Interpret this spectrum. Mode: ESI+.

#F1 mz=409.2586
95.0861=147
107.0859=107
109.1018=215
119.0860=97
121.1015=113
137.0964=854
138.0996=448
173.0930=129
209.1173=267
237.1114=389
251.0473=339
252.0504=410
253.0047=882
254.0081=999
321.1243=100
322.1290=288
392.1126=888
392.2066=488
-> Best ion formula, uncertain: C23H37O6+. A better scan would help confirm this. Some main peaks are unassigned, so the spectrum may be mixed. Retention 10.5 min.

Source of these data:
Source given for the study: environmental samples
Mass spectrometer: Q Exactive
Preparation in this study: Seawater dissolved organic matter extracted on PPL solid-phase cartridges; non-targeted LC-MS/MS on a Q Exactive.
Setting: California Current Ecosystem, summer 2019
Extract: PPL solid-phase extraction
Material: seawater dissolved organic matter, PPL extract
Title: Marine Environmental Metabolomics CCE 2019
